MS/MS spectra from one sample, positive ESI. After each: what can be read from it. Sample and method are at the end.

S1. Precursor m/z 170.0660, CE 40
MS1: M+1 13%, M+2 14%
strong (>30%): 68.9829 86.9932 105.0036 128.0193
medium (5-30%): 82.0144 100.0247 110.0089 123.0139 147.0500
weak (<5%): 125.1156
Probably not a sample metabolite as such: magnesium adduct ion, MgC6H12NO3+. It comes off at 0.6 min.

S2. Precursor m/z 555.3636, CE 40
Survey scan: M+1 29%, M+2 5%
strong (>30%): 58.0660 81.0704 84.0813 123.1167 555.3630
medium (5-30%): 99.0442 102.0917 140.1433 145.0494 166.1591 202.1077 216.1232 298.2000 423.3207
C29H51N2O8+; most likely C29H50N2O8 as [M+H]+. No structure assigned. It comes off at 0.6 min.
Assigned peaks: m/z 58.0660 C3H8N+; m/z 81.0704 C6H9+; m/z 84.0813 C5H10N+; m/z 99.0442 C5H7O2+; m/z 102.0917 C5H12NO+; m/z 123.1167 C9H15+; m/z 140.1433 C9H18N+; m/z 145.0494 C6H9O4+; m/z 166.1591 C11H20N+; m/z 202.1077 C9H16NO4+; m/z 216.1232 C10H18NO4+; m/z 555.3630 C29H51N2O8+ (precursor)

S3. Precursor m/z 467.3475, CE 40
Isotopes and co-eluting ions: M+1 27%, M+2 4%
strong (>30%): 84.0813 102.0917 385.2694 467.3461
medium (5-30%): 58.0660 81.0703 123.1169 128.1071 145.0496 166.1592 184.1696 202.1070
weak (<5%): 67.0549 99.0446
Ranked ion formulas (unconfirmed): C26H47N2O5+ 0.84. Assuming C26H47N2O5+: assigned ions: 385.2694 C20H37N2O5+, 202.1070 C9H16NO4+, 184.1696 C11H22NO+, 166.1592 C11H20N+, 145.0496 C6H9O4+, 128.1071 C7H14NO+, 123.1169 C9H15+, 102.0917 C5H12NO+, 84.0813 C5H10N+, 81.0703 C6H9+, 58.0660 C3H8N+. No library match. It comes off at 0.6 min.

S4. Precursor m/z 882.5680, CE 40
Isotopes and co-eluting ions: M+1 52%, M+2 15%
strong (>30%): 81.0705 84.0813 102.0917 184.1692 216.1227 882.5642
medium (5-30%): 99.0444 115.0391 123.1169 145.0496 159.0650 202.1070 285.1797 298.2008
Low-mass fragments fit 123.1169 C9H15+, 115.0391 C5H7O3+, 84.0813 C5H10N+, 81.0705 C6H9+. Possible markers: 84.0813 (lysine or pipecolate immonium). Formula: undetermined. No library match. It comes off at 0.6 min.

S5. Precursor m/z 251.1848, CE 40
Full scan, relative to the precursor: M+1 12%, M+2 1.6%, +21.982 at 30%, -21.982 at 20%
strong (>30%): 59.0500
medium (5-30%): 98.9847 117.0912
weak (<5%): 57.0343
Tentatively Tetrapropylene glycol, CC(O)COC(C)COC(C)COC(C)CO (C12H26O5, [M+H]+). Likely class: Organooxygen compounds. It comes off at 0.6 min.
Assigned peaks: m/z 59.0500 C3H7O+; m/z 117.0912 C6H13O2+
Candidates for C12H26O5 [M+H]+, with the chance of each: 0.52 Tetrapropylene glycol, CC(O)COC(C)COC(C)COC(C)CO; 0.07 CC(O)COCC(C)OC(C)COCC(C)O; 0.06 1-[2-[2-(2-hydroxypropoxy)propoxy]propoxy]propan-2-ol, CC(O)COCC(C)OCC(C)OCC(C)O; 0.04 3-[3-[3-(3-hydroxypropoxy)propoxy]propoxy]propan-1-ol, OCCCOCCCOCCCOCCCO; 0.31 other

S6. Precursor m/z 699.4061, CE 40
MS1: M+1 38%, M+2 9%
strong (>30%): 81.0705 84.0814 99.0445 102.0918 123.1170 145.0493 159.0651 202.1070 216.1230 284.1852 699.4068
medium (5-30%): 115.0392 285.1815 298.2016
Low-mass fragments fit 123.1170 C9H15+, 115.0392 C5H7O3+, 84.0814 C5H10N+, 81.0705 C6H9+. Possible markers: 84.0814 (lysine or pipecolate immonium). Formula: undetermined. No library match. It comes off at 0.6 min.

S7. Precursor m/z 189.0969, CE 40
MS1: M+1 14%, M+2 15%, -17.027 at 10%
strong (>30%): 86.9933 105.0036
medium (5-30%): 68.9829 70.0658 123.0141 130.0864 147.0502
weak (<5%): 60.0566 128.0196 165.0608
Neutral losses: C3H6 to 147.0502. Formula: undetermined. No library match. It comes off at 0.6 min.

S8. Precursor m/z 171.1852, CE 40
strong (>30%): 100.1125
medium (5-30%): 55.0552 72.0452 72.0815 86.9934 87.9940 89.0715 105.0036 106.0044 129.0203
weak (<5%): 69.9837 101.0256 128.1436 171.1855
Tentative composition C10H23N2+. This scan alone may not settle the call. The spectrum may be mixed. It comes off at 0.6 min.
Assigned peaks: m/z 55.0552 C4H7+; m/z 72.0815 C4H10N+ (loss of C6H13N); m/z 100.1125 C6H14N+ (loss of C4H9N); m/z 128.1436 C8H18N+ (loss of C2H5N); m/z 171.1855 C10H23N2+ (precursor)

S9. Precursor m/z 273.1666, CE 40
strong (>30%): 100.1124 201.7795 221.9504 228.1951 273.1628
Composition C12H26NaO5+; not identified further. This ion alone may not settle the call. Much of the strong signal is not assigned to this ion. The spectrum may be mixed. It comes off at 0.7 min.

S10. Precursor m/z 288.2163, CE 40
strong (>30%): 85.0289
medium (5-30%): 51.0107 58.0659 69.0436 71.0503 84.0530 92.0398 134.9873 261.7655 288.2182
Tentative composition C15H30NO4+. Likely class: Fatty Acyls. The spectrum may be mixed. It comes off at 0.7 min.
Assigned peaks: m/z 51.0107 C3HN+•; m/z 58.0659 C3H8N+; m/z 71.0503 C4H7O+; m/z 85.0289 C4H5O2+; m/z 288.2182 C15H30NO4+ (precursor)

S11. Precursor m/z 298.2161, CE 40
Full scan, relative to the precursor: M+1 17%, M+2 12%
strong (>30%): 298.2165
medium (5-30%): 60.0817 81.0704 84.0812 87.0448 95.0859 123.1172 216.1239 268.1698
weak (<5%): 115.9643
Low-mass fragments fit 123.1172 C9H15+, 95.0859 C7H11+, 87.0448 C4H7O2+, 84.0812 C5H10N+, 81.0704 C6H9+, 60.0817 C3H10N+. Possible markers: 84.0812 (lysine or pipecolate immonium). Formula: undetermined. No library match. It comes off at 0.7 min.

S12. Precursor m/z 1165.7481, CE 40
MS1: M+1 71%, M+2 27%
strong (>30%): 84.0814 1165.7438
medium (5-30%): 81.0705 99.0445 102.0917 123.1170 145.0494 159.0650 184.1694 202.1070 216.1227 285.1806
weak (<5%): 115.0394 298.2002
Low-mass fragments fit 123.1170 C9H15+, 115.0394 C5H7O3+, 84.0814 C5H10N+, 81.0705 C6H9+. Possible markers: 84.0814 (lysine or pipecolate immonium). Formula: undetermined. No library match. It comes off at 0.7 min.

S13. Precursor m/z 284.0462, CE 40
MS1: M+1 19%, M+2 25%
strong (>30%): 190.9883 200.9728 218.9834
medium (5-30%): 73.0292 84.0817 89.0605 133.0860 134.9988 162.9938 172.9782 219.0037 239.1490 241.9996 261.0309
Neutral losses: C3H6 to 241.9996. Low-mass fragments fit 89.0605 C4H9O2+, 84.0817 C5H10N+, 73.0292 C3H5O2+. Formula: undetermined. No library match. It comes off at 0.7 min.

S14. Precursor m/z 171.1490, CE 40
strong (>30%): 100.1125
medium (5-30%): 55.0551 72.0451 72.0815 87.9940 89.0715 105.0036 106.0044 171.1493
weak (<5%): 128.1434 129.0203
C9H19N2O+; most likely C9H18N2O as [M+H]+. No structure assigned. The spectrum may be mixed. It comes off at 0.7 min.
Assigned peaks: m/z 55.0551 C4H7+; m/z 72.0451 C3H6NO+ (loss of C6H13N); m/z 72.0815 C4H10N+ (loss of C5H9NO); m/z 89.0715 C3H9N2O+ (loss of C6H10); m/z 100.1125 C6H14N+ (loss of C3H5NO); m/z 171.1493 C9H19N2O+ (precursor)
Candidates for C9H18N2O [M+H]+, with the chance of each: 0.04 3-amino-N-cyclohexylpropanamide, NCCC(=O)NC1CCCCC1; 0.04 1-Cyclohexyl-3-ethylurea, CCNC(=O)NC1CCCCC1; 0.03 2-amino-N-cyclohexylpropanamide, CC(N)C(=O)NC1CCCCC1; 0.89 other

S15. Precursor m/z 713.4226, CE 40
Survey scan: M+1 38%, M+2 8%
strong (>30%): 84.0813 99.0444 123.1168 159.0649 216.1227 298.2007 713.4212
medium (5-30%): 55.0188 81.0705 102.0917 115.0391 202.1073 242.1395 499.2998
Tentative composition C36H61N2O12+. It comes off at 0.7 min.
Assigned peaks: m/z 55.0188 C3H3O+; m/z 81.0705 C6H9+; m/z 84.0813 C5H10N+; m/z 99.0444 C5H7O2+; m/z 102.0917 C5H12NO+; m/z 115.0391 C5H7O3+; m/z 123.1168 C9H15+; m/z 159.0649 C7H11O4+; m/z 202.1073 C9H16NO4+; m/z 216.1227 C10H18NO4+; m/z 242.1395 C12H20NO4+; m/z 298.2007 C16H28NO4+; m/z 713.4212 C36H61N2O12+ (precursor)

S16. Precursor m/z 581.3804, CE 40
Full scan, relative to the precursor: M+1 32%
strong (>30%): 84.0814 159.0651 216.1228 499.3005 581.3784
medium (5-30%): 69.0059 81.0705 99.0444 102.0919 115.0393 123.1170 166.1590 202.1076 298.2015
Low-mass fragments fit 166.1590 C11H20N+, 123.1170 C9H15+, 115.0393 C5H7O3+, 84.0814 C5H10N+, 81.0705 C6H9+. Possible markers: 84.0814 (lysine or pipecolate immonium). Ranked ion formulas (unconfirmed): C31H53N2O8+ 0.13. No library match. It comes off at 0.7 min.

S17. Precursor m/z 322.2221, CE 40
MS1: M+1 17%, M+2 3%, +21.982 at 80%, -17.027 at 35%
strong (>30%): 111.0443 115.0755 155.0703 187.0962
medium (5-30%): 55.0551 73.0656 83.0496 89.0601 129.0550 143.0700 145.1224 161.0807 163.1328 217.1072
Composition C15H32NO6+; not identified further. It comes off at 0.7 min.
Assigned peaks: m/z 55.0551 C4H7+; m/z 73.0656 C4H9O+; m/z 83.0496 C5H7O+; m/z 89.0601 C4H9O2+; m/z 111.0443 C6H7O2+; m/z 115.0755 C6H11O2+; m/z 129.0550 C6H9O3+; m/z 143.0700 C7H11O3+; m/z 145.1224 C8H17O2+; m/z 155.0703 C8H11O3+; m/z 161.0807 C7H13O4+; m/z 163.1328 C8H19O3+

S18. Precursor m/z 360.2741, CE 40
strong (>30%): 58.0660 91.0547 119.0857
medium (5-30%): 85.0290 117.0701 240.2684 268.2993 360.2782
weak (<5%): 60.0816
Tentative composition C19H38NO5+. The spectrum may be mixed. It comes off at 0.7 min.
Assigned peaks: m/z 58.0660 C3H8N+; m/z 85.0290 C4H5O2+; m/z 91.0547 C7H7+; m/z 117.0701 C9H9+; m/z 119.0857 C9H11+; m/z 240.2684 C16H34N+; m/z 360.2782 C19H38NO5+ (precursor)

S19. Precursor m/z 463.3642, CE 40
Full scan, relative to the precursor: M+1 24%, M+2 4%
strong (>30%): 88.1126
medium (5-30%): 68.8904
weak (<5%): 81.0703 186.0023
Low-mass fragments fit 88.1126 C5H14N+. Ranked ion formulas (unconfirmed): C26H47N4O3+ 0.16. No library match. It comes off at 0.7 min.

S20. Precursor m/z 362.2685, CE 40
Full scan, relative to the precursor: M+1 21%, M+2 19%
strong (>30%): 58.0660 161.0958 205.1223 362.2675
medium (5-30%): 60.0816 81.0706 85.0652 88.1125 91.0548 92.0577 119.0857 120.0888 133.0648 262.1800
Ranked ion formulas (unconfirmed): C22H36NO3+ 0.87. Assuming C22H36NO3+: fragment formulas: 262.1800 C16H24NO2+, 205.1223 C13H17O2+, 161.0958 C11H13O+, 133.0648 C9H9O+, 119.0857 C9H11+, 91.0548 C7H7+, 88.1125 C5H14N+, 85.0652 C5H9O+, 81.0706 C6H9+, 60.0816 C3H10N+, 58.0660 C3H8N+. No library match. It comes off at 0.7 min.

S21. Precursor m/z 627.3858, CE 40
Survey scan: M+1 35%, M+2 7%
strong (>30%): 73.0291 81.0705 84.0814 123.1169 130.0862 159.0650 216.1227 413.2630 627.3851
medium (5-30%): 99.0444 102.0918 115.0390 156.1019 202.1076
Low-mass fragments fit 123.1169 C9H15+, 115.0390 C5H7O3+, 84.0814 C5H10N+, 81.0705 C6H9+, 73.0291 C3H5O2+. Possible markers: 84.0814 (lysine or pipecolate immonium). Formula: undetermined. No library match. It comes off at 0.7 min.

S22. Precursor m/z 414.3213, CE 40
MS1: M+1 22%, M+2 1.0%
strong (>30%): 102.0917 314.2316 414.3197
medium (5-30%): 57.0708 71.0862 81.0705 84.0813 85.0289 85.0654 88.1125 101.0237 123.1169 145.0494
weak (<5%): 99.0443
Low-mass fragments fit 123.1169 C9H15+, 101.0237 C4H5O3+, 88.1125 C5H14N+, 85.0654 C5H9O+, 85.0289 C4H5O2+, 84.0813 C5H10N+, 81.0705 C6H9+, 71.0862 C5H11+, 57.0708 C4H9+. Possible markers: 84.0813 (lysine or pipecolate immonium). Formula: undetermined. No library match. It comes off at 0.7 min.

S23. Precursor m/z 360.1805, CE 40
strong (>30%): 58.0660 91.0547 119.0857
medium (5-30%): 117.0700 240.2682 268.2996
Tentative composition C20H26NO5+. The spectrum may be mixed. It comes off at 0.7 min.
Assigned peaks: m/z 91.0547 C7H7+; m/z 117.0700 C9H9+; m/z 119.0857 C9H11+

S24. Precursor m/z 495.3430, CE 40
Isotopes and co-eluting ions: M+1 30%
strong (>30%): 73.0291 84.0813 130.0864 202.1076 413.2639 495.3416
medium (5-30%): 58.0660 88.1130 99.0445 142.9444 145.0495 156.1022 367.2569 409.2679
Ranked ion formulas (unconfirmed): C27H47N2O6+ 0.59. Assuming C27H47N2O6+: assigned ions: 413.2639 C21H37N2O6+, 202.1076 C9H16NO4+, 156.1022 C8H14NO2+, 145.0495 C6H9O4+, 130.0864 C6H12NO2+, 99.0445 C5H7O2+, 88.1130 C5H14N+, 84.0813 C5H10N+, 73.0291 C3H5O2+, 58.0660 C3H8N+. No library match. It comes off at 0.7 min.

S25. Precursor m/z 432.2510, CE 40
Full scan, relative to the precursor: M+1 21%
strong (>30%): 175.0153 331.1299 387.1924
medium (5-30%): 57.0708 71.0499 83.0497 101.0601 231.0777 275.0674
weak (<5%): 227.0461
Likely the lipid CAR 16:3 (C23H39NO4, [M+K]+). This ion alone may not settle the call. It comes off at 0.7 min.
Assigned peaks: m/z 57.0708 C4H9+; m/z 71.0499 C4H7O+; m/z 83.0497 C5H7O+; m/z 101.0601 C5H9O2+; m/z 175.0153 C8H8KO2+; m/z 231.0777 C12H16KO2+; m/z 275.0674 C13H16KO4+; m/z 331.1299 C17H24KO4+; m/z 387.1924 C21H32KO4+ (loss of C2H7N)

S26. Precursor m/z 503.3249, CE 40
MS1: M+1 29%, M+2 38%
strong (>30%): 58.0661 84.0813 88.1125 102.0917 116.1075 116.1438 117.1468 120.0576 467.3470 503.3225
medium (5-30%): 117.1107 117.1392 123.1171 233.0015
Low-mass fragments fit 123.1171 C9H15+, 117.1392 C6H17N2+, 116.1438 C7H18N+, 88.1125 C5H14N+, 84.0813 C5H10N+, 58.0661 C3H8N+. Possible markers: 84.0813 (lysine or pipecolate immonium). Formula: undetermined. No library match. It comes off at 0.8 min.

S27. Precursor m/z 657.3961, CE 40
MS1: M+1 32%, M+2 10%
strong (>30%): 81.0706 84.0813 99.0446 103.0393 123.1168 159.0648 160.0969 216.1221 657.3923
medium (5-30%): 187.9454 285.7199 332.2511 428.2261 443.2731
Low-mass fragments fit 123.1168 C9H15+, 103.0393 C4H7O3+, 99.0446 C5H7O2+, 84.0813 C5H10N+, 81.0706 C6H9+. Possible markers: 84.0813 (lysine or pipecolate immonium). Formula: undetermined. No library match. It comes off at 0.8 min.

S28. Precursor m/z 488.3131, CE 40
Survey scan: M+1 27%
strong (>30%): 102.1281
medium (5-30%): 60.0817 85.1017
Ranked ion formulas (unconfirmed): C25H47NO6P+ 0.73. The first would be C25H46NO6P as [M+H]+. Assuming C25H47NO6P+: fragment formulas: 102.1281 C6H16N+, 85.1017 C6H13+, 60.0817 C3H10N+. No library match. It comes off at 0.8 min.

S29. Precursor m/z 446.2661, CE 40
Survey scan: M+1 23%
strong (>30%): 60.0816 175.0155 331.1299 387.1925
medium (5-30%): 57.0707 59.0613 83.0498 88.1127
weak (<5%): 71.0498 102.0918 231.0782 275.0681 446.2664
Neutral losses: C3H9N to 387.1925. Low-mass fragments fit 88.1127 C5H14N+, 83.0498 C5H7O+, 60.0816 C3H10N+, 59.0613 C2H7N2+, 57.0707 C4H9+. Formula: undetermined. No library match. It comes off at 0.8 min.

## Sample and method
Organism or sample type: Mus musculus
Acquired on: Thermo Q Exactive Plus Orbitrap
Genotype: Fgf21 floxed control (wild type)
Method: positive ion mode, reversed phase C18
Time: 3 days post-surgery
Treatment: sham surgery (control)
Material: heart
This injection: chromatography: Reversed phase; ACQUITY UPLC CSH C18 (100 x 2.1mm,1.7um)
Title: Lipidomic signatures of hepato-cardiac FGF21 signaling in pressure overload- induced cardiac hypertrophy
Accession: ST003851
